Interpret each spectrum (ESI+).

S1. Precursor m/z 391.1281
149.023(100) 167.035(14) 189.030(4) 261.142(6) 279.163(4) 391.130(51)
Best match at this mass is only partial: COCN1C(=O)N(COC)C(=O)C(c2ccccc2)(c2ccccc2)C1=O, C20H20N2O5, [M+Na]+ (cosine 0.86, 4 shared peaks). RT 1.6 min.

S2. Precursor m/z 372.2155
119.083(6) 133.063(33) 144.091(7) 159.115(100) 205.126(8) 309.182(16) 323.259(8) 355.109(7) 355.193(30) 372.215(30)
Ion formula probably C22H30NO4+. A better scan would help confirm this. RT 1.6 min.

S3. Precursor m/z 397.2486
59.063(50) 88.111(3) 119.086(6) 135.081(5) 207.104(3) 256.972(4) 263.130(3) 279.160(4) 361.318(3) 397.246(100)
Low-mass fragments fit 135.081 C9H11O+, 119.086 C9H11+. RT 1.6 min.

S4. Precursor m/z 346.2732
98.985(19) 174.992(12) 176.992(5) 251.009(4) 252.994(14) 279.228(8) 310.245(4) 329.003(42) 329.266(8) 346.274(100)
Ion formula probably C22H36NO2+. A better scan would help confirm this. RT 1.6 min.

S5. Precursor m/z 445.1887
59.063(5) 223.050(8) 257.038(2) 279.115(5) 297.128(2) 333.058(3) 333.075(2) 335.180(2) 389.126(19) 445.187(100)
Ranked ion formulas (unconfirmed): C22H29N4O4S+, score 0.09. Neutral losses: C4H8 to 389.126. RT 1.7 min.

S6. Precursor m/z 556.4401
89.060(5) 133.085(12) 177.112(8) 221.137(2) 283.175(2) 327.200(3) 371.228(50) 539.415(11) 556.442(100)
[M+NH4]+ of C28H58O9; probably Octaethylene glycol monododecyl ether, CCCCCCCCCCCCOCCOCCOCCOCCOCCOCCOCCOCCO or a near isomer. RT 1.7 min.
Chance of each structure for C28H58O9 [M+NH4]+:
  Octaethylene glycol monododecyl ether, CCCCCCCCCCCCOCCOCCOCCOCCOCCOCCOCCOCCO 0.71
  not listed 0.29
Peak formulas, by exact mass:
  89.060 = C4H9O2+
  133.085 = C6H13O3+
  177.112 = C8H17O4+
  221.137 = C10H21O5+
  327.200 = C14H31O8+
  371.228 = C16H35O9+
  539.415 = C28H59O9+ loss of NH3
  556.442 = precursor

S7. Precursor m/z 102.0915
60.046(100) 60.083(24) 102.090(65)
Ion formula probably C5H12NO+. RT 1.7 min.

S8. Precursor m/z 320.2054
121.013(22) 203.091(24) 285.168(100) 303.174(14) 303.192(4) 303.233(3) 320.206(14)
Ranked ion formulas (unconfirmed): C15H30NO6+, score 0.67. Assuming C15H30NO6+: fragment formulas: 285.168 C15H25O5+, 203.091 C9H15O5+, 121.013 C3H5O5+. Neutral losses: H2O + NH3 to 285.168. RT 1.7 min.

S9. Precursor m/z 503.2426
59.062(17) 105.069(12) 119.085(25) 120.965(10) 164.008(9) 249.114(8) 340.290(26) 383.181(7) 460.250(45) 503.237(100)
Low-mass fragments fit 119.085 C9H11+, 105.069 C8H9+. RT 1.7 min.

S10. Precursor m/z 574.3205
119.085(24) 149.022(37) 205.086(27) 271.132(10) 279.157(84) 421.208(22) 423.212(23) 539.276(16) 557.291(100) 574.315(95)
Low-mass fragments fit 119.085 C9H11+. RT 1.7 min.

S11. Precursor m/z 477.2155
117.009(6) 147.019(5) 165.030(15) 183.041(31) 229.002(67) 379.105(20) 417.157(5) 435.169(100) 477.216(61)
Ion formula probably C22H39O7P2+. RT 1.7 min.
Peak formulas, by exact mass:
  147.019 = C5H8O3P+
  165.030 = C5H10O4P+
  229.002 = C5H11O6P2+
  379.105 = C15H25O7P2+ loss of C7H14
  417.157 = C19H31O6P2+ loss of C3H8O
  435.169 = C19H33O7P2+ loss of C3H6
  477.216 = precursor

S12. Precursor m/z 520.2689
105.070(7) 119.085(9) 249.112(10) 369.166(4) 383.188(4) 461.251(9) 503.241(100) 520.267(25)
Ion formula probably C31H38NO6+. RT 1.7 min.
Peak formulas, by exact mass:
  105.070 = C8H9+
  119.085 = C9H11+
  249.112 = C14H17O4+
  503.241 = C31H35O6+ loss of NH3
  520.267 = precursor

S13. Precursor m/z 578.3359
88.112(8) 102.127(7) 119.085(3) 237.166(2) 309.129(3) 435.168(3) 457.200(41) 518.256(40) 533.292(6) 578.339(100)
Low-mass fragments fit 119.085 C9H11+, 102.127 C6H16N+, 88.112 C5H14N+. RT 1.7 min.

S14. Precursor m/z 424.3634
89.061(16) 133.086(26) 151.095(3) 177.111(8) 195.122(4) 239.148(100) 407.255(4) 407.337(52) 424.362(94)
[M+NH4]+ of C22H46O6; probably Laureth-5, CCCCCCCCCCCCOCCOCCOCCOCCOCCO or a near isomer. RT 1.8 min.
Chance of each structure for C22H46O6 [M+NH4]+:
  Laureth-5, CCCCCCCCCCCCOCCOCCOCCOCCOCCO 0.78
  CCCCCCCCCCC(C)OCCOCCOCCOCCOCCO 0.04
  not listed 0.18
Peak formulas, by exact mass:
  239.148 = C10H23O6+
  407.337 = C22H47O6+ loss of NH3
  424.362 = precursor

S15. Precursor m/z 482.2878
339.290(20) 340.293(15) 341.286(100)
Ion formula probably C22H45NO8P+. A better scan would help confirm this. RT 1.8 min.

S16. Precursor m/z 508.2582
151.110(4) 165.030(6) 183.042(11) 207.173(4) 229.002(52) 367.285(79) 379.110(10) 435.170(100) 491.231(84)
Neutral losses: NH3 to 491.231. RT 1.8 min.

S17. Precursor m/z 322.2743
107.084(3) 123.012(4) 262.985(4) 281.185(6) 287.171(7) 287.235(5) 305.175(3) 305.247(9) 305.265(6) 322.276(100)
Ion formula C20H36NO2+; adduct and structure open. RT 1.8 min.

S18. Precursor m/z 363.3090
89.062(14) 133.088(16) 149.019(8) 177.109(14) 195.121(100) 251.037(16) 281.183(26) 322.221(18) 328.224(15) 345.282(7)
Ion formula C20H43O5+; adduct and structure open. A better scan would help confirm this. RT 1.8 min.

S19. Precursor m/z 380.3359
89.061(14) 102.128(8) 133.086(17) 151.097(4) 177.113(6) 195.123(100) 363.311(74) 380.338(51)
[M+NH4]+ of C20H42O5; probably 3,6,9,12-Tetraoxatetracosan-1-ol, CCCCCCCCCCCCOCCOCCOCCOCCO or a near isomer. Class: Organooxygen compounds. RT 1.8 min.
Chance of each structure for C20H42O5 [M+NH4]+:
  3,6,9,12-Tetraoxatetracosan-1-ol, CCCCCCCCCCCCOCCOCCOCCOCCO 0.79
  2-[2-[2-[2-(3-methylundecoxy)ethoxy]ethoxy]ethoxy]ethanol, CCCCCCCCC(C)CCOCCOCCOCCOCCO 0.04
  not listed 0.17
Peak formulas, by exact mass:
  151.097 = C6H15O4+
  195.123 = C8H19O5+
  363.311 = C20H43O5+ loss of NH3
  380.338 = precursor

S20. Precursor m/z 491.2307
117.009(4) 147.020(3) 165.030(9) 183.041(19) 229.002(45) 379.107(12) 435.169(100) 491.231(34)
Ion formula probably C23H41O7P2+. Class: Benzene and substituted derivatives. RT 1.8 min.
Peak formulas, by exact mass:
  165.030 = C5H10O4P+
  229.002 = C5H11O6P2+
  379.107 = C15H25O7P2+
  435.169 = C19H33O7P2+ loss of C4H8
  491.231 = precursor

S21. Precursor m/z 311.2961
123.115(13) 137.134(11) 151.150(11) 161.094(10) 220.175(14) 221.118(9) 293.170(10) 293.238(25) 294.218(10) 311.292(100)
Not annotated. RT 1.8 min.

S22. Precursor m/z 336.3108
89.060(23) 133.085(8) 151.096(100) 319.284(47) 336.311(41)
[M+NH4]+ of C18H38O4; probably Triethylene Glycol Monododecyl Ether, CCCCCCCCCCCCOCCOCCOCCO or a near isomer. RT 1.8 min.
Chance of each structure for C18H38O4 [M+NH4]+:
  Triethylene Glycol Monododecyl Ether, CCCCCCCCCCCCOCCOCCOCCO 0.80
  2-[2-[2-(10-methylundecoxy)ethoxy]ethoxy]ethanol, CC(C)CCCCCCCCCOCCOCCOCCO 0.03
  not listed 0.17
Peak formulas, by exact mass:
  151.096 = C6H15O4+
  319.284 = C18H39O4+ loss of NH3
  336.311 = precursor

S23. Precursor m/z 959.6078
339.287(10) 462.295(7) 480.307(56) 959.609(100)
Ion formula probably C46H93N2O14P2+. RT 1.9 min.
Peak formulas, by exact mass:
  339.287 = C21H39O3+
  462.295 = C23H45NO6P+
  480.307 = C23H47NO7P+
  959.609 = precursor

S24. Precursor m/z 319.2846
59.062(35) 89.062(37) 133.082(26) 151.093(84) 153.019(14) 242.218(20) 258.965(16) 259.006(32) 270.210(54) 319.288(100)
Ion formula probably C18H39O4+. RT 1.9 min.

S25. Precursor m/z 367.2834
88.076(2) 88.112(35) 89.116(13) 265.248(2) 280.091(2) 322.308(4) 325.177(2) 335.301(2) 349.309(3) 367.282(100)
Low-mass fragments fit 88.112 C5H14N+, 88.076 C4H10NO+. RT 1.9 min.

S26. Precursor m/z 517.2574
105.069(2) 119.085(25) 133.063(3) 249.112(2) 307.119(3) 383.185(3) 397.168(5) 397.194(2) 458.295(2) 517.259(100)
Low-mass fragments fit 119.085 C9H11+, 105.069 C8H9+. RT 1.9 min.

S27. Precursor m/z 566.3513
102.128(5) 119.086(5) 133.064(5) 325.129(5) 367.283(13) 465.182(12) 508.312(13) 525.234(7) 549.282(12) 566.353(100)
Low-mass fragments fit 119.086 C9H11+, 102.128 C6H16N+. RT 2.0 min.

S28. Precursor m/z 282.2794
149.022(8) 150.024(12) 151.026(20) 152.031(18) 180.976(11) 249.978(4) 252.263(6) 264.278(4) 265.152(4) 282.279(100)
Ion formula probably C18H36NO+. RT 2.0 min.

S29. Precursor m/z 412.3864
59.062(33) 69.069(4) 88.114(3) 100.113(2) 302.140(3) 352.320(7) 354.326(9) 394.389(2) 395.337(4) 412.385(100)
Low-mass fragments fit 100.113 C6H14N+, 69.069 C5H9+. RT 2.0 min.

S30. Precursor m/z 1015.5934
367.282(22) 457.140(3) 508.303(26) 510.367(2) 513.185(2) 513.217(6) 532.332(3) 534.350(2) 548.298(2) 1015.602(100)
Tentatively the lipid PE 19:1 (C24H46NO8P, [2M+H]+). This ion alone may not settle the call. RT 2.0 min.

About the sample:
Sample: run type: pooled QC
Study: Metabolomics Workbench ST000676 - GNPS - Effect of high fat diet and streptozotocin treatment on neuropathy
